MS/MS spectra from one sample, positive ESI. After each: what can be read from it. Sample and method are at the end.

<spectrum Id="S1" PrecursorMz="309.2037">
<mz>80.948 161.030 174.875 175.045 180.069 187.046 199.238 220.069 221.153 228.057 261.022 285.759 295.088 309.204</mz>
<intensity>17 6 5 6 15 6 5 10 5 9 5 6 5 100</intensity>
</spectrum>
Ion formula C16H30NaO4+; adduct and structure open. Another ion of the same compound would help confirm this. It comes off at 147 s.

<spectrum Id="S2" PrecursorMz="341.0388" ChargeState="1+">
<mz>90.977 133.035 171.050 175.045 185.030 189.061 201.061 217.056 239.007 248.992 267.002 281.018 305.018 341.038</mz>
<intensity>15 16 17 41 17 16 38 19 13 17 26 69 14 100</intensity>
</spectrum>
Losses from the precursor: 2 H2O to 305.018, C2H4O2 to 281.018. Formula: undetermined. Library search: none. It comes off at 135 s.

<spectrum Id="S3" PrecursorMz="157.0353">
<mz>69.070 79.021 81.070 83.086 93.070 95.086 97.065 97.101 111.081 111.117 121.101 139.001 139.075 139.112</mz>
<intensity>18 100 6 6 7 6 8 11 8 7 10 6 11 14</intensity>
<annotation>"" "C2H7OS+ loss of C2H6OS" "" "" "" "" "" "" "" "" "" "" "" ""</annotation>
</spectrum>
Tentative composition C4H13O2S2+. It comes off at 163 s.

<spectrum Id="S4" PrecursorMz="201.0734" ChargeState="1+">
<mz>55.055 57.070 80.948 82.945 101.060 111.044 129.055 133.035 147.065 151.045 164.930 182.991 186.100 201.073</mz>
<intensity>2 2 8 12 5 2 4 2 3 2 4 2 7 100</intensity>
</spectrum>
Fragments with one fitting formula: 147.065 C6H11O4+, 129.055 C6H9O3+, 101.060 C5H9O2+, 57.070 C4H9+, 55.055 C4H7+. Formula: undetermined. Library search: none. It comes off at 198 s.

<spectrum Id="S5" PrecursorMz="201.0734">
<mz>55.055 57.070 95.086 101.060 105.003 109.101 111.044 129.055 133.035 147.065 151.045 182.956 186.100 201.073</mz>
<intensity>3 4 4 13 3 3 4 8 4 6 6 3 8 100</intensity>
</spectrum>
Tentative composition C7H14NaO5+. It comes off at 132 s.

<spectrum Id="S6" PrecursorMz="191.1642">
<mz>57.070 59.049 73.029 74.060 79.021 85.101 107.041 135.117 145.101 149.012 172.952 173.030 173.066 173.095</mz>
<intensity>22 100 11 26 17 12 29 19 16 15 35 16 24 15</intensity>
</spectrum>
Ion C10H23O3+, likely [M+H]+ of C10H22O3; structure open. It comes off at 171 s.

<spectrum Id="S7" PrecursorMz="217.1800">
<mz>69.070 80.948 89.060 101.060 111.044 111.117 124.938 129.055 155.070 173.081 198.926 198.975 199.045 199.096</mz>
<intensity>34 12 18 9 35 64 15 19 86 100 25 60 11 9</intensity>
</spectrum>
Tentative composition C12H25O3+. It comes off at 168 s.

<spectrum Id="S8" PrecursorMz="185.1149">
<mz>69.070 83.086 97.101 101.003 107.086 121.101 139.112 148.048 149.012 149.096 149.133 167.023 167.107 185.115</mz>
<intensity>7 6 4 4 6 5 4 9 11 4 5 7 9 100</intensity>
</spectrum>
Ion formula C8H18NaO3+; adduct and structure open. It comes off at 194 s.

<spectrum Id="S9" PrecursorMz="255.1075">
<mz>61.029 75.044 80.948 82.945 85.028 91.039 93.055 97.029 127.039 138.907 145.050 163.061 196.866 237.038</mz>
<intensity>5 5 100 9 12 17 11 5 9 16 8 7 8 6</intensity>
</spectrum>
Ion C9H19O8+, likely [M+H]+ of C9H18O8; structure open. Some main peaks are unassigned, so the spectrum may be mixed. It comes off at 180 s.

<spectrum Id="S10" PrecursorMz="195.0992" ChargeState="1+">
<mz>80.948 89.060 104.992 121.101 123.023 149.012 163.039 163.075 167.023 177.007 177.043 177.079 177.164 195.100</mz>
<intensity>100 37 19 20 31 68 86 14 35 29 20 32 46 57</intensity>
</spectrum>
Fragments with one fitting formula: 89.060 C4H9O2+. Often a marker: 89.060 (polyethylene glycol unit); isomers are possible. Formula: undetermined. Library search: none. It comes off at 143 s.

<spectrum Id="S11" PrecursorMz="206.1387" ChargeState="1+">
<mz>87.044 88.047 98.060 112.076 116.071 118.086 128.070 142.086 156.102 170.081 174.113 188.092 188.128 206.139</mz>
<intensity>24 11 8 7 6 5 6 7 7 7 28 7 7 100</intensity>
<annotation>"C4H7O2+" "" "C5H8NO+" "C6H10NO+ loss of C3H10O3" "C5H10NO2+ loss of C4H10O2" "C5H12NO2+ loss of C4H8O2" "C6H10NO2+ loss of C3H10O2" "C7H12NO2+ loss of C2H8O2" "C8H14NO2+ loss of CH6O2" "" "C8H16NO3+ loss of CH4O" "" "C9H18NO3+ loss of H2O" "precursor"</annotation>
</spectrum>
Ion C9H20NO4+, likely [M+H]+ of C9H19NO4; structure open. It comes off at 185 s.

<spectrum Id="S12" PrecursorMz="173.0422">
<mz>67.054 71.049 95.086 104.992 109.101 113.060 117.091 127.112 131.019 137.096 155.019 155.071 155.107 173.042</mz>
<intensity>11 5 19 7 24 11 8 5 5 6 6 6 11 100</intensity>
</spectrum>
Fragments with one fitting formula: 71.049 C4H7O+. Formula: undetermined. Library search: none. It comes off at 134 s.

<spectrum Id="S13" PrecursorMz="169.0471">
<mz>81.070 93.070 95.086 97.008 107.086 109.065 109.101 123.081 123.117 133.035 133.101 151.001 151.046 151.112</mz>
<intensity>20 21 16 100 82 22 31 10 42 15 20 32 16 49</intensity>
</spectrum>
Tentative composition C6H10NaO4+. Some main peaks are unassigned, so the spectrum may be mixed. It comes off at 144 s.

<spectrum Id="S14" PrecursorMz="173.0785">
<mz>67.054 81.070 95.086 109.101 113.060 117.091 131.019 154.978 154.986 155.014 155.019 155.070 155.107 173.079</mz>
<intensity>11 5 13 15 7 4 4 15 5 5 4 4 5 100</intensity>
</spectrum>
Ion C6H14NaO4+, likely [M+Na]+ of C6H14O4; structure open. It comes off at 157 s.

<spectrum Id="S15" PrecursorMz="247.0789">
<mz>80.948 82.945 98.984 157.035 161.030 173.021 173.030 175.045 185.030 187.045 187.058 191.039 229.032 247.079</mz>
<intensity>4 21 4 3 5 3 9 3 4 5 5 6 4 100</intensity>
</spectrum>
Losses from the precursor: C2H4O2 to 187.058. Formula: undetermined. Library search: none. It comes off at 193 s.

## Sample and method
Source given for the study: environmental samples
This injection: extract: PPL solid-phase extraction; material: algae extract 45% in marine DOM; method: laboratory 24
Study: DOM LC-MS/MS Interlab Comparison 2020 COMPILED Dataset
